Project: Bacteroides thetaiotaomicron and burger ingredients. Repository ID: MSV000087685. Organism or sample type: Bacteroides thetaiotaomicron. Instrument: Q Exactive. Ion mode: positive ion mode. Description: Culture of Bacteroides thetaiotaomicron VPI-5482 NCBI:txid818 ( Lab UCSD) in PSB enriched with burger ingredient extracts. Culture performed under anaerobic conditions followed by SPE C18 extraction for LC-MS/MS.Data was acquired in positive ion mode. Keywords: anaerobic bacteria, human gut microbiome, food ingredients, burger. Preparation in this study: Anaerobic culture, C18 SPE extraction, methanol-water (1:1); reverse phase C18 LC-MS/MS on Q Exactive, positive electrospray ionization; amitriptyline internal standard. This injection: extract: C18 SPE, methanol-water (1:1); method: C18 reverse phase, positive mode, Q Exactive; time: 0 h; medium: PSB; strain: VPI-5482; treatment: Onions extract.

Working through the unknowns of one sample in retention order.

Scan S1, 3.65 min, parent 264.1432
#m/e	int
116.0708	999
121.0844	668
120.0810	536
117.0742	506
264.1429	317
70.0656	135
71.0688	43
Fragments with one fitting formula: 120.0810 C8H10N+, 116.0708 C5H10NO2+, 70.0656 C4H8N+. Possible markers: 120.0810 (phenylalanine immonium). No formula scored well. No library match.

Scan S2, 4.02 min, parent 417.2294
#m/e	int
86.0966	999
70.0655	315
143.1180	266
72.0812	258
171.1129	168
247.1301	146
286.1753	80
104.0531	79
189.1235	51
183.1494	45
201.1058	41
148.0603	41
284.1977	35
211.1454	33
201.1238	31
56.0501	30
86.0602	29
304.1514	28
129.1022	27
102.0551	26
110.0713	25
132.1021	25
Fragments with one fitting formula: 171.1129 C8H15N2O2+, 143.1180 C7H15N2O+, 86.0966 C5H12N+, 72.0812 C4H10N+, 70.0655 C4H8N+. Possible markers: 86.0966 (leucine or isoleucine immonium), 70.0655 (proline immonium). No formula scored well. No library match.

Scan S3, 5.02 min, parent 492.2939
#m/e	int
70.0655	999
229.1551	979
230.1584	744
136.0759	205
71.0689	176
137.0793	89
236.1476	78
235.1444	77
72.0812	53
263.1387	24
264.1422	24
Fragments with one fitting formula: 136.0759 C8H10NO+, 72.0812 C4H10N+, 70.0655 C4H8N+. Possible markers: 136.0759 (tyrosine immonium), 70.0655 (proline immonium). No formula scored well. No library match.

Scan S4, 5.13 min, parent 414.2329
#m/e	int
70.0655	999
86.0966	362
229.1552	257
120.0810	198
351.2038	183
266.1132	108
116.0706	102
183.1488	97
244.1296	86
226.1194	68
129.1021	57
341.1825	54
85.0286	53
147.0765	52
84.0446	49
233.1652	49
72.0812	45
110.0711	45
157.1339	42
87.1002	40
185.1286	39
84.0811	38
Fragments with one fitting formula: 147.0765 C5H11N2O3+, 129.1021 C6H13N2O+, 120.0810 C8H10N+, 116.0706 C5H10NO2+, 86.0966 C5H12N+, 85.0286 C4H5O2+, 70.0655 C4H8N+. Possible markers: 120.0810 (phenylalanine immonium), 86.0966 (leucine or isoleucine immonium), 70.0655 (proline immonium). Tentative formulas, best first: C16H33N5NaO6+ (86% of fragment height). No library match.

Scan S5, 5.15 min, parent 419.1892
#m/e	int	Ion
70.0655	999	C4H8N+
419.1904	792	precursor
306.1066	778	C12H17N3NaO5+
188.0710	629	C11H10NO2+
187.1078	468	C8H15N2O3+
205.0975	371	C11H13N2O2+
72.0812	346	C4H10N+
263.1394	320	C14H19N2O3+
86.0966	241	C5H12N+
187.1440	180	C9H19N2O2+
127.0867	157	C6H11N2O+
159.0912	122	C10H11N2+
116.0709	98	C5H10NO2+
146.0603	95	C9H8NO+
120.0811	92	C8H10N+
215.1394	84	C10H19N2O3+
155.0817	80	C7H11N2O2+
142.0863	78	C7H12NO2+
209.0533	75	C7H10N2NaO4+
129.1024	71	C6H13N2O+
110.0716	52	C5H8N3+
215.1041	52	C12H16NaO2+
Ion C18H28N4NaO6+, likely [M+Na]+ of C18H28N4O6; structure open. Likely class: Polypeptides. This ion alone may not settle the call.

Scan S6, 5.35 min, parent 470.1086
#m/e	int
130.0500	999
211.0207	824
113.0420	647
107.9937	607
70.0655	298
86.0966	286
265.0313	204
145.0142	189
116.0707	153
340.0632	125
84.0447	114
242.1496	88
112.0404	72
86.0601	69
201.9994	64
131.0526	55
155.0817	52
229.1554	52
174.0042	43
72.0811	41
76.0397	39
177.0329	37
Fragments with one fitting formula: 155.0817 C7H11N2O2+, 130.0500 C5H8NO3+, 116.0707 C5H10NO2+, 86.0966 C5H12N+, 86.0601 C4H8NO+, 84.0447 C4H6NO+, 70.0655 C4H8N+. Possible markers: 86.0966 (leucine or isoleucine immonium), 70.0655 (proline immonium). No formula scored well. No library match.

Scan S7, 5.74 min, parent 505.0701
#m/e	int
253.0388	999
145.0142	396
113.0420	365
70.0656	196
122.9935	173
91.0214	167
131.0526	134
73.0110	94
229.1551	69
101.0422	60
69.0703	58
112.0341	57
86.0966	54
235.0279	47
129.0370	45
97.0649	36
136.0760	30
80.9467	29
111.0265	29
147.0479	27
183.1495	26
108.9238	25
The ion at 253.0388 would be the monomer if this is a proton-bound dimer. Fragments with one fitting formula: 86.0966 C5H12N+, 70.0656 C4H8N+, 69.0703 C5H9+. Possible markers: 70.0656 (proline immonium). Tentative formulas, best first: C17H21N4O10S2+ (100% of fragment height). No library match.

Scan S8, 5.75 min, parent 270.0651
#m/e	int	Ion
253.0390	999	C9H17O2S3+
145.0144	425	C6H9S2+
113.0421	368	C6H9S+
122.9937	246	C3H7OS2+
91.0213	215	C3H7OS+
131.0535	153	C6H11OS+
180.0658	121
73.0112	119	C3H5S+
69.0704	87	C5H9+
101.0422	76	C5H9S+
112.0343	68
97.0650	60	C6H9O+
86.0967	49	C5H12N+
235.0271	48
152.0711	46
107.0491	44	C7H7O+
122.0968	39
210.9911	38
80.9467	33
70.0653	32
217.1950	31
58.9956	29
Ion formula probably C9H20NO2S3+.

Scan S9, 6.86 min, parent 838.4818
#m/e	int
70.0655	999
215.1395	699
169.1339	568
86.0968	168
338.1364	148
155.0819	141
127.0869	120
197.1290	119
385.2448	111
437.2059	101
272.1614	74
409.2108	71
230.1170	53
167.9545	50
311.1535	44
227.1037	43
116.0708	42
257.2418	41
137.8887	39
Fragments with one fitting formula: 169.1339 C9H17N2O+, 155.0819 C7H11N2O2+, 127.0869 C6H11N2O+, 86.0968 C5H12N+, 70.0655 C4H8N+. Possible markers: 86.0968 (leucine or isoleucine immonium), 70.0655 (proline immonium). No formula scored well. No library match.

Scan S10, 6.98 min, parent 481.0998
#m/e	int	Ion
137.0235	999	C7H5O3+
301.0346	448	C15H9O7+
273.0395	235	C14H9O6+
70.0656	42
174.0584	23
283.0237	21
Ion C21H21O13+, likely [M+H]+ of C21H20O13; structure open. This scan alone may not settle the call.

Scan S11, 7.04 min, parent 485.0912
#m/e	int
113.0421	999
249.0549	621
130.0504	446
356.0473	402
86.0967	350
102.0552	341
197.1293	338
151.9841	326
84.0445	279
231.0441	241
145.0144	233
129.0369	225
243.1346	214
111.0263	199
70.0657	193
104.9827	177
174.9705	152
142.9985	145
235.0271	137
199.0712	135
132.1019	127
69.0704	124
Neutral losses: C5H7NO3 to 356.0473. Fragments with one fitting formula: 132.1019 C6H14NO2+, 130.0504 C5H8NO3+, 102.0552 C4H8NO2+, 86.0967 C5H12N+, 84.0445 C4H6NO+, 70.0657 C4H8N+, 69.0704 C5H9+. Possible markers: 86.0967 (leucine or isoleucine immonium), 84.0445 (glutamate or glutamine fragment), 70.0657 (proline immonium). Tentative formulas, best first: C16H25N2O11S2+ (96% of fragment height). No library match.

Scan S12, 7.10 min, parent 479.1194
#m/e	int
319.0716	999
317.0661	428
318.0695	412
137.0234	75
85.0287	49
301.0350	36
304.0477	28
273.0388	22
The ion is C22H23O12+. Some main peaks are unassigned, so the spectrum may be mixed.

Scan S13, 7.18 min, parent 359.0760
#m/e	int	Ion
341.0661	999	C18H13O7+
298.0474	659	C16H10O6+•
359.0762	301	precursor
313.0713	196	C17H13O6+
137.0233	180	C7H5O3+
162.0587	90
299.0545	76	C16H11O6+
163.0621	69
144.9946	56
326.0424	56
142.9986	55	C5H3O5+
153.0184	53	C7H5O4+
285.0757	50	C16H13O5+
342.1708	44
86.0967	40
145.0319	39
295.0605	37
97.0649	34
267.0659	33
146.0350	31
69.0704	29
229.0495	28
Ion C18H15O8+, likely [M+H]+ of C18H14O8; structure open.

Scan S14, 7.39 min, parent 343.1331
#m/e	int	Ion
343.1329	999	precursor
69.0339	591	C4H5O+
144.0114	578	C5H6NO2S+
96.0809	538	C6H10N+
240.1057	430	C12H18NO2S+
230.0484	380	C9H12NO4S+
130.0502	283	C5H8NO3+
116.0166	260	C4H6NOS+
222.0949	238	C12H16NOS+
250.0897	205	C13H16NO2S+
112.0396	148	C5H6NO2+
119.0163	143	C4H7O2S+
248.0599	136	C9H14NO5S+
307.1112	127	C15H19N2O3S+
70.0654	79	C4H8N+
269.0965	76	C12H17N2O3S+
162.0219	56	C5H8NO3S+
97.0652	52	C6H9O+
325.1226	48	C15H21N2O4S+
84.0446	40	C4H6NO+
202.0536	38	C8H12NO3S+
86.0964	37	C5H12N+
Ion formula probably C15H23N2O5S+. Likely class: Carboxylic acids and derivatives.

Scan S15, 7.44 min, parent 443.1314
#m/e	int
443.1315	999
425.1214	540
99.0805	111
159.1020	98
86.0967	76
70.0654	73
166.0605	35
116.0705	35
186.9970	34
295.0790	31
Neutral losses: H2O to 425.1214. Fragments with one fitting formula: 159.1020 C8H15O3+, 116.0705 C5H10NO2+, 99.0805 C6H11O+, 86.0967 C5H12N+, 70.0654 C4H8N+. No formula scored well. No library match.

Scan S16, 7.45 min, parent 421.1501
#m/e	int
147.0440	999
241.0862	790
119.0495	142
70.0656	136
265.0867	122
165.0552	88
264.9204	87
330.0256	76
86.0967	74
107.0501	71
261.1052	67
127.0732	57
Neutral losses: C6H12O6 to 241.0862. Fragments with one fitting formula: 86.0967 C5H12N+, 70.0656 C4H8N+. No formula scored well. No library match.

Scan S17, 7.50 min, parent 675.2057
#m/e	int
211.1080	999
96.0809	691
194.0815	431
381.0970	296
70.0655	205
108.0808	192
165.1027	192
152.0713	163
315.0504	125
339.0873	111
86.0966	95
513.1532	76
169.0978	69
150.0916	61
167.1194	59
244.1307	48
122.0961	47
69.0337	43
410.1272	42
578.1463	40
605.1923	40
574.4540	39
Fragments with one fitting formula: 169.0978 C8H13N2O2+, 165.1027 C9H13N2O+, 152.0713 C8H10NO2+, 150.0916 C9H12NO+, 108.0808 C7H10N+, 96.0809 C6H10N+, 86.0966 C5H12N+, 70.0655 C4H8N+. Possible markers: 70.0655 (proline immonium). No formula scored well. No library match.

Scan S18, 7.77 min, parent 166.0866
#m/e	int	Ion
120.0809	999	C8H10N+
166.0865	762	precursor
138.0914	361	C8H12NO+
142.9669	68
142.9785	57
102.0222	36
93.0698	30
[M+H]+ of C9H11NO2; best candidate, uncertain: Phenylalanine, NC(Cc1ccccc1)C(=O)O. Likely class: Carboxylic acids and derivatives.
Possible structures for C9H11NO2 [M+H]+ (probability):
  0.68 Phenylalanine, NC(Cc1ccccc1)C(=O)O
  0.32 none of these

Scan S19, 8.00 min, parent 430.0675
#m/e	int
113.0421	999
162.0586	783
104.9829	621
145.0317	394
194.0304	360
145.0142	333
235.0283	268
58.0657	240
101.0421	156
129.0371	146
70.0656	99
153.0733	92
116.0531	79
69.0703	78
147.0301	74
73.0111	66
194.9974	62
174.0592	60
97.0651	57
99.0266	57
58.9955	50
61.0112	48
Fragments with one fitting formula: 97.0651 C6H9O+, 70.0656 C4H8N+, 69.0703 C5H9+, 58.0657 C3H8N+. No formula scored well. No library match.

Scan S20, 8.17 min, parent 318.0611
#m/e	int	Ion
301.0346	999	C15H9O7+
273.0396	874	C14H9O6+
245.0444	115	C13H9O5+
198.0582	44
217.0499	43	C12H9O4+
97.0648	37
123.0810	34
101.0597	30
115.0755	26
152.0531	22
Ion formula probably C15H12NO7+.

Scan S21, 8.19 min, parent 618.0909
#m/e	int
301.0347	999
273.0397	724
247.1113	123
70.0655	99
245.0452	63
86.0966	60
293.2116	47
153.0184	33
Fragments with one fitting formula: 86.0966 C5H12N+, 70.0655 C4H8N+. No formula scored well. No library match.

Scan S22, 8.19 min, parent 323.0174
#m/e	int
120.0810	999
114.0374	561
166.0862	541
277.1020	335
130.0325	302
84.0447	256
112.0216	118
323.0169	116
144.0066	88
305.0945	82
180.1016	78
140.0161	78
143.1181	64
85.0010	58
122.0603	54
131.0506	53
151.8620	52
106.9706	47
Fragments with one fitting formula: 122.0603 C7H8NO+, 120.0810 C8H10N+, 84.0447 C4H6NO+. Possible markers: 120.0810 (phenylalanine immonium), 84.0447 (glutamate or glutamine fragment). No formula scored well. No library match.
